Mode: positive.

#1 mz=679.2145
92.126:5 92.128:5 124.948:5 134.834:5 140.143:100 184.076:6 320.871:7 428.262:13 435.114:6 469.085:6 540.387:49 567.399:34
Ion formula probably C34H35N2O13+. This ion alone may not settle the call. Estimated probability 0.55. Retention time: 9.8 min.
Peak assignments: 140.143 C9H18N+; 184.076 C12H10NO+; 435.114 C17H23O13+

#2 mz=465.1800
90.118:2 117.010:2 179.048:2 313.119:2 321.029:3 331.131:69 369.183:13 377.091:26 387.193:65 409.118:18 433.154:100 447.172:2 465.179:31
Neutral losses: CH4O to 433.154, C4H8 to 409.118. Tentative formulas, best first: C21H29N4O6S+ 0.39. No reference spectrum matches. Retention time: 10.0 min.

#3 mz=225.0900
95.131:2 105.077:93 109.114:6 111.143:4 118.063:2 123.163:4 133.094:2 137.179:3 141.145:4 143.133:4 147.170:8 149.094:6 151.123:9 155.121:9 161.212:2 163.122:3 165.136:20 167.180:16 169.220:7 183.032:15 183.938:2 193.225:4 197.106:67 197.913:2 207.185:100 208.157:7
Ion formula C15H13O2+; adduct and structure open. A better scan would help confirm this. Some main peaks are unassigned, so the spectrum may be mixed. Retention time: 10.0 min.

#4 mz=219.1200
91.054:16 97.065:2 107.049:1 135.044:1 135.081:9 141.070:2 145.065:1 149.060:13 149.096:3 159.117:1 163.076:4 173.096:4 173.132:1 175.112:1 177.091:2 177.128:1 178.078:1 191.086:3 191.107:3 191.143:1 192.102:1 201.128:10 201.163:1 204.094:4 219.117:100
By mass alone: 91.054 C7H7+. Possible markers: 91.054 (benzyl or tropylium). No confident formula. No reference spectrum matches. Retention time: 10.1 min.

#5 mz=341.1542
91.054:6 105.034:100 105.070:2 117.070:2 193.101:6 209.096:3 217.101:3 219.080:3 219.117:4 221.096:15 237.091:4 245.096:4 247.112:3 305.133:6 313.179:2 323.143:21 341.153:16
Ion formula probably C24H21O2+. Estimated probability 0.86. Retention time: 10.1 min.
Peak assignments: 91.054 C7H7+; 105.034 C7H5O+; 193.101 C15H13+; 221.096 C16H13O+; 245.096 C18H13O+; 305.133 C24H17+; 323.143 C24H19O+; 341.153 C24H21O2+ (precursor)

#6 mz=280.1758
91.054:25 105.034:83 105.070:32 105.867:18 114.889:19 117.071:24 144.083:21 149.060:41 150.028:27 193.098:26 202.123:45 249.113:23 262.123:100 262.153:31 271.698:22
No confident formula. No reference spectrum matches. Retention time: 10.3 min.

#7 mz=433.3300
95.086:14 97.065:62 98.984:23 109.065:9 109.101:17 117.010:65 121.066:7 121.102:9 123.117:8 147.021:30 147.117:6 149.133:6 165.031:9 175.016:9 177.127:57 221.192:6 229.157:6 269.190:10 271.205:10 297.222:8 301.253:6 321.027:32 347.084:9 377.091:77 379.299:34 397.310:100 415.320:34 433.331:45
Ion formula probably C27H45O4+. Estimated probability 0.63. Retention time: 10.5 min.
Peak assignments: 95.086 C7H11+; 97.065 C6H9O+; 109.065 C7H9O+; 109.101 C8H13+; 121.066 C8H9O+; 121.102 C9H13+; 123.117 C9H15+; 147.117 C11H15+; 149.133 C11H17+; 177.127 C12H17O+; 271.205 C19H27O+; 301.253 C21H33O+; 379.299 C27H39O+; 397.310 C27H41O2+; 415.320 C27H43O3+; 433.331 C27H45O4+ (precursor)

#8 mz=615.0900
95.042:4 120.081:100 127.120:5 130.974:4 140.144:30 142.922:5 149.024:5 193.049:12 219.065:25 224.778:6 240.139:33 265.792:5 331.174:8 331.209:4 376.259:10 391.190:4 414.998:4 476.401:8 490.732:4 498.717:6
By mass alone: 140.144 C9H18N+, 120.081 C8H10N+. Possible markers: 120.081 (phenylalanine immonium). No confident formula. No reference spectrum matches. Retention time: 10.5 min.

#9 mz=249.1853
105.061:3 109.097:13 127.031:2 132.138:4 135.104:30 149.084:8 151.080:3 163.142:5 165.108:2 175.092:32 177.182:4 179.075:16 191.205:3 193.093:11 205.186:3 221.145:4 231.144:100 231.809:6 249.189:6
Ion formula C16H25O2+; adduct and structure open. A better scan would help confirm this. Some main peaks are unassigned, so the spectrum may be mixed. Retention time: 10.7 min.

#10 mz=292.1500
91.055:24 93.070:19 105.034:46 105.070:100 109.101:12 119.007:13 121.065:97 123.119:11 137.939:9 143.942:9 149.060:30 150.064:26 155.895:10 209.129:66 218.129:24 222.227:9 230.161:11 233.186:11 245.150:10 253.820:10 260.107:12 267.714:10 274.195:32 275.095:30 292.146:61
By mass alone: 121.065 C8H9O+, 109.101 C8H13+, 105.070 C8H9+, 93.070 C7H9+, 91.055 C7H7+. Possible markers: 91.055 (benzyl or tropylium). Tentative formulas, best first: C11H22N3O6+ 0.29. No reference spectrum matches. Retention time: 10.7 min.

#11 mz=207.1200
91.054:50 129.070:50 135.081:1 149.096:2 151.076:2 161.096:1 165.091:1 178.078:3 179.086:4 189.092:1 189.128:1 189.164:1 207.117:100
By mass alone: 91.054 C7H7+. Possible markers: 91.054 (benzyl or tropylium). Tentative formulas, best first: C13H19S+ 0.36. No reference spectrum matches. Retention time: 10.7 min.

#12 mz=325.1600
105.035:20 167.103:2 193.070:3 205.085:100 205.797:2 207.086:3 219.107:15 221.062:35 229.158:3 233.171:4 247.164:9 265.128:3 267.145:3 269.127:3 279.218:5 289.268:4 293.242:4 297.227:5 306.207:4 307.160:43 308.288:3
Ion formula C24H21O+; adduct and structure open. A better scan would help confirm this. Some main peaks are unassigned, so the spectrum may be mixed. Retention time: 10.8 min.

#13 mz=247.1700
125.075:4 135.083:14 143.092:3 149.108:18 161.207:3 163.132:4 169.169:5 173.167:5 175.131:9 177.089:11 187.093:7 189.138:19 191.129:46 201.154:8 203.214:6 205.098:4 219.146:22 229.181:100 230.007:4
Ion formula C16H23O2+; adduct and structure open. A better scan would help confirm this. Some main peaks are unassigned, so the spectrum may be mixed. Retention time: 10.8 min.

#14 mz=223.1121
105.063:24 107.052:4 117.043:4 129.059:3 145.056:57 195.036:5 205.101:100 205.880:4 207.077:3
Likely formula C16H14O ([M+H]+, ion C16H15O+). A better scan would help confirm this. Estimated probability 0.85. Retention time: 10.9 min.
Ranked candidates for C16H14O [M+H]+: Dypnone, CC(=CC(=O)c1ccccc1)c1ccccc1 24%; 2-methyl-1,3-diphenylprop-2-en-1-one, CC(=Cc1ccccc1)C(=O)c1ccccc1 3%; none of these 73%
Peak assignments: 205.101 C16H13+

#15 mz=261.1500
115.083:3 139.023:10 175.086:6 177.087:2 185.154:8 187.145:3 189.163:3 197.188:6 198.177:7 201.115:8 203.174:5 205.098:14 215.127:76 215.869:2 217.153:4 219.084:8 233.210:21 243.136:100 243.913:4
Ion formula C16H21O3+; adduct and structure open. A better scan would help confirm this. Some main peaks are unassigned, so the spectrum may be mixed. Retention time: 10.9 min.

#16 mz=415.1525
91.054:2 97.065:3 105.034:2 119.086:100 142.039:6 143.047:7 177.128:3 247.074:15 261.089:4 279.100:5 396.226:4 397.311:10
By mass alone: 119.086 C9H11+. Tentative formulas, best first: C19H28O8P+ 0.45; C24H24NaO5+ 0.21. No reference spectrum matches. Retention time: 11.0 min.

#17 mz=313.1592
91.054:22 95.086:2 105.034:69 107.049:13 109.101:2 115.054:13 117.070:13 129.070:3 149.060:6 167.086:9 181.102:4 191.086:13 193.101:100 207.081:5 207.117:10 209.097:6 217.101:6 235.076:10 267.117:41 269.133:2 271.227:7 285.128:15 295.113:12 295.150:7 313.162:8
Likely formula C23H20O ([M+H]+, ion C23H21O+). Estimated probability 0.88. Retention time: 11.1 min.
Ranked candidates for C23H20O [M+H]+: 1,3,5-triphenylpent-4-en-1-one, O=C(CC(C=Cc1ccccc1)c1ccccc1)c1ccccc1 10%; none of these 90%
Peak assignments: 91.054 C7H7+; 105.034 C7H5O+; 107.049 C7H7O+; 115.054 C9H7+; 117.070 C9H9+; 167.086 C13H11+; 191.086 C15H11+; 193.101 C15H13+; 207.081 C15H11O+; 207.117 C16H15+; 209.097 C15H13O+; 217.101 C17H13+; 267.117 C21H15+; 285.128 C21H17O+; 313.162 C23H21O+ (precursor)

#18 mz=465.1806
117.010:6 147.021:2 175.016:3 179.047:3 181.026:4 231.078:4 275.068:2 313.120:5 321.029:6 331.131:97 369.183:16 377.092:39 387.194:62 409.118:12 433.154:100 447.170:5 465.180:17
Neutral losses: CH4O to 433.154, C4H8 to 409.118. Tentative formulas, best first: C20H35O8P2+ 0.56. The first would be C20H34O8P2 as [M+H]+. Under C20H35O8P2+: fragment formulas: 447.170 C20H33O7P2+, 433.154 C19H31O7P2+, 409.118 C16H27O8P2+, 377.092 C15H23O7P2+, 369.183 C19H30O5P+, 321.029 C11H15O7P2+, 313.120 C15H22O5P+, 181.026 C5H10O5P+. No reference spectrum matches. Retention time: 11.1 min.

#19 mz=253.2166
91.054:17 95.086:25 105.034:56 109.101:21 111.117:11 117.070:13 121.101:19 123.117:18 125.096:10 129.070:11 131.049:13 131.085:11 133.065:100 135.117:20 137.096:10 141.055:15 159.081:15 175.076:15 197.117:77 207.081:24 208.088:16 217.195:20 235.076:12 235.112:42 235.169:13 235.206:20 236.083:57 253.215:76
Neutral losses: H2O to 235.206, 2 H2O to 217.195. By mass alone: 135.117 C10H15+, 123.117 C9H15+, 121.101 C9H13+, 111.117 C8H15+, 109.101 C8H13+, 95.086 C7H11+. No confident formula. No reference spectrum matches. Retention time: 11.2 min.

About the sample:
Sample origin: Homo sapiens
Acquired on: LTQ Orbitrap Velos
Study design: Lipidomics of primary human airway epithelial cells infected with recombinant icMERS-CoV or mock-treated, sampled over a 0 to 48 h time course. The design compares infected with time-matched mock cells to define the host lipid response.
Extract: MPLEx chloroform/methanol, lipid phase
Method: lipidomics, positive mode, LC-MS/MS, LTQ Orbitrap Velos
Material: primary human airway epithelial cells
Time: 36 h
Treatment: mock infection
Study: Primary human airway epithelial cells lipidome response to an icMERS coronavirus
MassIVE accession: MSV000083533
